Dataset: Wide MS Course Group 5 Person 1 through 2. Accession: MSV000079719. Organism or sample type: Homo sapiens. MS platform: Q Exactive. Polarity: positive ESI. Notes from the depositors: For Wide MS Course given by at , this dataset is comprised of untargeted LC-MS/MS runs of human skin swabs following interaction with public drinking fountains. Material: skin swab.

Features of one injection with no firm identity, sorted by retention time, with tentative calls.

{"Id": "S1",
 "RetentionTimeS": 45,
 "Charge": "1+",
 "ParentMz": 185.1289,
 "ions": [[185.1284, 233, "C9H17N2O2+ (precursor)"], [143.1179, 143, "C7H15N2O+ loss of C2H2O"], [127.0950, 87], [126.0915, 999, "C7H12NO+ loss of C2H5NO"], [125.1075, 270, "C7H13N2+ loss of C2H4O2"], [125.0600, 50, "C7H9O2+ loss of C2H8N2"], [121.0650, 40, "C8H9O+ loss of CH8N2O"], [109.0651, 39], [100.0761, 70, "C5H10NO+ loss of C4H7NO"], [98.0605, 84, "C5H8NO+ loss of C4H9NO"], [81.0705, 32]]}
Result: Likely formula C9H16N2O2 ([M+H]+, ion C9H17N2O2+).
Candidates for C9H16N2O2 [M+H]+, with the chance of each: N-[3-(2-oxopyrrolidin-1-yl)propyl]acetamide, CC(=O)NCCCN1CCCC1=O (0.47); not listed (0.53)

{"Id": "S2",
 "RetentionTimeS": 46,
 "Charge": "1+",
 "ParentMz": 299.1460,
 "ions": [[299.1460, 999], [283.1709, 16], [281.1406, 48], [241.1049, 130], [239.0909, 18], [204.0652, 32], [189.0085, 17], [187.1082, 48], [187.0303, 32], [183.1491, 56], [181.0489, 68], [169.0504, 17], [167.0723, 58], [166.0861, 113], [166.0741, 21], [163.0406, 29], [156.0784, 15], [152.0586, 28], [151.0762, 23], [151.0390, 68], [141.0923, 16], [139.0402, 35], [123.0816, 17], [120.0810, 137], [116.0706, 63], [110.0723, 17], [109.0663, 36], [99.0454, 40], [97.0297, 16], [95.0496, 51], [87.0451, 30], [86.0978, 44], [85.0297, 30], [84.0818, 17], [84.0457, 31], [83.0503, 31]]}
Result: Low-mass fragments fit 116.0706 C5H10NO2+, 95.0496 C6H7O+.

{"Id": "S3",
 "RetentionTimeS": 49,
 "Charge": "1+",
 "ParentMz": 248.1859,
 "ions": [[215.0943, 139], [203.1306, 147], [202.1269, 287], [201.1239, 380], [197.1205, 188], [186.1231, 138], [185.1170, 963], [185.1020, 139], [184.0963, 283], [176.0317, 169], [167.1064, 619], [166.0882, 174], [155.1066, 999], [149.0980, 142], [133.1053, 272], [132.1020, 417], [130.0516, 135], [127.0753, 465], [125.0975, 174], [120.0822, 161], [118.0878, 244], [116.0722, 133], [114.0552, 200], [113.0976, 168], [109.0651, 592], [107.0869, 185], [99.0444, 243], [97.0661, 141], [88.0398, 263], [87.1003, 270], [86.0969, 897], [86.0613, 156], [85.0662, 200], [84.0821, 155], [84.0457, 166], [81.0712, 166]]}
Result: Best ion formula, uncertain: C12H26NO4+.

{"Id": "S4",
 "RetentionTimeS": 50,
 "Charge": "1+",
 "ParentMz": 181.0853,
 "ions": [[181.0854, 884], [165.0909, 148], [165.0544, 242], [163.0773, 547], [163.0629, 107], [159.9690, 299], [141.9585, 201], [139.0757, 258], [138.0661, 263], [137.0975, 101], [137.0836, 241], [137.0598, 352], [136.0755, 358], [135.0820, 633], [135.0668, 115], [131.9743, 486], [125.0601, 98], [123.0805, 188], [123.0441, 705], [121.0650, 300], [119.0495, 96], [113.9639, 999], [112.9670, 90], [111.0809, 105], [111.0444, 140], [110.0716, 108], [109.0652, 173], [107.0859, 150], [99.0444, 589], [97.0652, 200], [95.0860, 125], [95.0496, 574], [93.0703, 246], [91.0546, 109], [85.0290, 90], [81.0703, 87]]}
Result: The ion is C10H13O3+.

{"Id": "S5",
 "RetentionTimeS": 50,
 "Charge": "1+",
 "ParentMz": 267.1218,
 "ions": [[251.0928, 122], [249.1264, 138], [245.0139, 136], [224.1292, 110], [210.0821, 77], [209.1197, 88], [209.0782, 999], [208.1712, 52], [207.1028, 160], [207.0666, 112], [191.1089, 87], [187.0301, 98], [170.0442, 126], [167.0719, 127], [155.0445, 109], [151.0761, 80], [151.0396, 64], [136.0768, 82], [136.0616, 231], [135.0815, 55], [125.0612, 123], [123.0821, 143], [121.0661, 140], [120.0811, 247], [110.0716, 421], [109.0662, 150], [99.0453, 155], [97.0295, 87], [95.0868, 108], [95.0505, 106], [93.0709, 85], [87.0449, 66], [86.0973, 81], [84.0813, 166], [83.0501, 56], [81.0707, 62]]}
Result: Low-mass fragments fit 151.0761 C9H11O2+, 120.0811 C8H10N+, 84.0813 C5H10N+.

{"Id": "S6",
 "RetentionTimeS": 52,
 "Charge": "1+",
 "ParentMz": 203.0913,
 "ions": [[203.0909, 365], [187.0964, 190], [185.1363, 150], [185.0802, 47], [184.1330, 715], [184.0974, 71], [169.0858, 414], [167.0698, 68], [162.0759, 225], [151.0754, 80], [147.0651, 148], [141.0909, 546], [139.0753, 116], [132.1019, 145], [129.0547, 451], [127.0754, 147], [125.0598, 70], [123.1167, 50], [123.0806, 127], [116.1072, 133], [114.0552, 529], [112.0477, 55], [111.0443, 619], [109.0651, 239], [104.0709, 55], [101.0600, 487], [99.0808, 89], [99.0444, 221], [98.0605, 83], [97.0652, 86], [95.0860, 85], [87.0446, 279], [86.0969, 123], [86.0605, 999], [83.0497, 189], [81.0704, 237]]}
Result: Precursor loses CH2O2 + H2O to 139.0753. Low-mass fragments fit 141.0909 C8H13O2+, 129.0547 C6H9O3+, 127.0754 C7H11O2+, 125.0598 C7H9O2+, 111.0443 C6H7O2+, 109.0651 C7H9O+, 101.0600 C5H9O2+, 99.0808 C6H11O+, 99.0444 C5H7O2+, 98.0605 C5H8NO+, 97.0652 C6H9O+, 95.0860 C7H11+, 87.0446 C4H7O2+, 86.0605 C4H8NO+, 83.0497 C5H7O+, 81.0704 C6H9+.

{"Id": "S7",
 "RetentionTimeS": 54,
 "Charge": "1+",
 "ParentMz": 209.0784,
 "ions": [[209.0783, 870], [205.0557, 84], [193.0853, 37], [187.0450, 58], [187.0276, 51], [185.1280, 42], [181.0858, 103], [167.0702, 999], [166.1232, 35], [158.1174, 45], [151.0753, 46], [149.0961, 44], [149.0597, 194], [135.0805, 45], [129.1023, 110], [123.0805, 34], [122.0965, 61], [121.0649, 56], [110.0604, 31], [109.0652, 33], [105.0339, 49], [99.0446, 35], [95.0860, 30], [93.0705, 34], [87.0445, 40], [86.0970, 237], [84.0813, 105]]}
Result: Low-mass fragments fit 129.1023 C6H13N2O+.

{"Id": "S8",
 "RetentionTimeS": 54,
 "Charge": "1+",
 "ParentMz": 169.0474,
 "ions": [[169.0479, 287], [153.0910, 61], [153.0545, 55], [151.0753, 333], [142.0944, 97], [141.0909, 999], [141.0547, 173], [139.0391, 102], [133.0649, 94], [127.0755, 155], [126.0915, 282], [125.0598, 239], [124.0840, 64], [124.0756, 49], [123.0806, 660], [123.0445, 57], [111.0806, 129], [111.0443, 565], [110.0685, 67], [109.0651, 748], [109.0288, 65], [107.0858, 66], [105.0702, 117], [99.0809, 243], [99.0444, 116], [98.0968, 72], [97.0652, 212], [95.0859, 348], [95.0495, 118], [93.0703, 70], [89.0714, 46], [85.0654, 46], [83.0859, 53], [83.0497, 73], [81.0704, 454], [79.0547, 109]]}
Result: Best ion formula, uncertain: C6H10NaO4+. This spectrum alone may not be enough to confirm it. Some main peaks are unassigned, so the spectrum may be mixed.

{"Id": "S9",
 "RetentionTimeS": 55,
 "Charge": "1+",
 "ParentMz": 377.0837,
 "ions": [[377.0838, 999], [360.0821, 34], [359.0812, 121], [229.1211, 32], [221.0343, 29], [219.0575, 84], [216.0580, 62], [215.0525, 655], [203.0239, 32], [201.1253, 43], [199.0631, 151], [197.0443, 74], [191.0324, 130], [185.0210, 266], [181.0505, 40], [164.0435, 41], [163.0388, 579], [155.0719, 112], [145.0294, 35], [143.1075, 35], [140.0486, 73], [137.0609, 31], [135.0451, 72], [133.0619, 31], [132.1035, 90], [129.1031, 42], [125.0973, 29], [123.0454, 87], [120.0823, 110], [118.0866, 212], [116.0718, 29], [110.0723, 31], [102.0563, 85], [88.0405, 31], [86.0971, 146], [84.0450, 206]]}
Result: Low-mass fragments fit 143.1075 C8H15O2+, 118.0866 C5H12NO2+, 86.0971 C5H12N+, 84.0450 C4H6NO+.

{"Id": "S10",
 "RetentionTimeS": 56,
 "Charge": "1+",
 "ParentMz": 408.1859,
 "ions": [[229.1106, 99], [211.0964, 175, "C11H15O4+"], [193.0858, 59, "C11H13O3+"], [168.0737, 120], [167.0702, 999, "C9H11O3+"], [136.0757, 86], [120.0809, 61]]}
Result: Tentatively COc1cc(CC(O)CO)cc(OC)c1OC1OC(CO)C(O)C(O)C1O or a related isomer (C17H26O10, [M+NH4]+).
Candidates for C17H26O10 [M+NH4]+, with the chance of each: COc1cc(CC(O)CO)cc(OC)c1OC1OC(CO)C(O)C(O)C1O (0.52); Todatriol glucoside, COc1cc(CC(O)COC2OC(CO)C(O)C(O)C2O)cc(O)c1OC (0.10); COc1cc(CC(O)COC2OC(CO)C(O)C(O)C2O)cc(OC)c1O (0.06); not listed (0.32)

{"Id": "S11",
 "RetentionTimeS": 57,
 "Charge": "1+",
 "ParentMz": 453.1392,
 "ions": [[292.0894, 62], [291.0858, 324, "C15H15O6+"], [273.0743, 31], [251.0999, 51], [207.0650, 65, "C11H11O4+"], [165.0545, 224, "C9H9O3+"], [163.0389, 35], [151.0388, 36], [147.0439, 124, "C9H7O2+"], [140.0422, 92], [139.0389, 999, "C7H7O3+"], [124.0474, 39], [123.0442, 500, "C7H7O2+"]]}
Result: Tentatively Catechin 7-O-glucopyranoside, OCC1OC(Oc2cc(O)c3c(c2)OC(c2ccc(O)c(O)c2)C(O)C3)C(O)C(O)C1O or a related isomer (C21H24O11, [M+H]+). Class: Flavonoids.
Candidates for C21H24O11 [M+H]+, with the chance of each: Catechin 7-O-glucopyranoside, OCC1OC(Oc2cc(O)c3c(c2)OC(c2ccc(O)c(O)c2)C(O)C3)C(O)C(O)C1O (0.50); Catechin-5-O-glucoside, OCC1OC(Oc2cc(O)cc3c2CC(O)C(c2ccc(O)c(O)c2)O3)C(O)C(O)C1O (0.17); Catechin 4'-O-glucopyranoside, OCC1OC(Oc2ccc(C3Oc4cc(O)cc(O)c4CC3O)cc2O)C(O)C(O)C1O (0.07); Catechin 3'-glucoside, OCC1OC(Oc2cc(C3Oc4cc(O)cc(O)c4CC3O)ccc2O)C(O)C(O)C1O (0.05); not listed (0.21)

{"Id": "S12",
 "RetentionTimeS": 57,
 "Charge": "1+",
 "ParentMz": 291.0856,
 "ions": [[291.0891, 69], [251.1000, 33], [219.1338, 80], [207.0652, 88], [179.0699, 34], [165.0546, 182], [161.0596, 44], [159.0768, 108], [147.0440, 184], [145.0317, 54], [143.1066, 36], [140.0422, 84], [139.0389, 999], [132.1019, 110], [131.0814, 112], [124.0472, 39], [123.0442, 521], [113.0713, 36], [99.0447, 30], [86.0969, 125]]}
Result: Low-mass fragments fit 159.0768 C6H11N2O3+, 139.0389 C7H7O3+, 132.1019 C6H14NO2+, 131.0814 C5H11N2O2+, 123.0442 C7H7O2+, 86.0969 C5H12N+.

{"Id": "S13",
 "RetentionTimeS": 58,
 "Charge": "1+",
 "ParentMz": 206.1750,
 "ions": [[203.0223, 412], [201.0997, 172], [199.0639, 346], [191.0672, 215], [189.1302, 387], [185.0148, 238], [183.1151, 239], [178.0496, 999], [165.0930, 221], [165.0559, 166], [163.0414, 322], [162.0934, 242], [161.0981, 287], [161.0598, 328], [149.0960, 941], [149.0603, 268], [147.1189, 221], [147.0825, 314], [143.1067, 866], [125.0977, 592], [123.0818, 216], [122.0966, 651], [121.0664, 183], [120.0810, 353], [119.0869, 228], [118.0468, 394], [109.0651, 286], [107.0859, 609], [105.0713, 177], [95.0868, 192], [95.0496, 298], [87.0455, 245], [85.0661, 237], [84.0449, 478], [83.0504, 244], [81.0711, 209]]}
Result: Best ion formula, uncertain: C10H24NO3+. Some main peaks are unassigned, so the spectrum may be mixed.

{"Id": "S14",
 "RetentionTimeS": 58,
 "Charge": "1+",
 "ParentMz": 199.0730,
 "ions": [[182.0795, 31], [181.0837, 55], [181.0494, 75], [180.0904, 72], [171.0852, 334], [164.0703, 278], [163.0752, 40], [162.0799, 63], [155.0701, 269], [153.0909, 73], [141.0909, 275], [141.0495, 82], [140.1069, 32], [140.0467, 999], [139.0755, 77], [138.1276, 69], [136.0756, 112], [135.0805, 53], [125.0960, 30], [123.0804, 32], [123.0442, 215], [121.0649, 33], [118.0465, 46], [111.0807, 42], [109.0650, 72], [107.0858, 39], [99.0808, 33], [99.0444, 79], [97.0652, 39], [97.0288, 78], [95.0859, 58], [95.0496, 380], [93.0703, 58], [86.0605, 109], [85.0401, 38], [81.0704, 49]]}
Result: Low-mass fragments fit 155.0701 C8H11O3+, 136.0756 C8H10NO+, 135.0805 C9H11O+, 123.0442 C7H7O2+, 109.0650 C7H9O+, 99.0444 C5H7O2+, 97.0288 C5H5O2+, 95.0859 C7H11+, 95.0496 C6H7O+, 93.0703 C7H9+, 86.0605 C4H8NO+.

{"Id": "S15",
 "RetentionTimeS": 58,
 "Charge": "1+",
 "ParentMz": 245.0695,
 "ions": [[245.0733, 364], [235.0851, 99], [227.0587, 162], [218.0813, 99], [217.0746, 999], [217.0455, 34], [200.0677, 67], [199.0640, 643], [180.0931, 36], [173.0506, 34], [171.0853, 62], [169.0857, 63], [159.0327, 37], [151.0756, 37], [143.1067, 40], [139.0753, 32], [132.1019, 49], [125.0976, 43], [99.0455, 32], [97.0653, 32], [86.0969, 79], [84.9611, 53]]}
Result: Likely metal adduct ion.

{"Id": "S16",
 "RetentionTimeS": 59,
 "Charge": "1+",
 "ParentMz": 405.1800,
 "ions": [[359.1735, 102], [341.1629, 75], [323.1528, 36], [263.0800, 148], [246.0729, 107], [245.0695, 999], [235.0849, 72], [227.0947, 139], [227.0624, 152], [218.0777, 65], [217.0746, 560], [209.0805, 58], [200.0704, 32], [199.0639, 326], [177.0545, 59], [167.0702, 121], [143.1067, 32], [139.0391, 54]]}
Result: Tentative formulas, best first: C16H29N4O6S+ (score 0.19, explains 94%). Precursor loses CH2O2 to 359.1735. Low-mass fragments fit 139.0391 C7H7O3+.
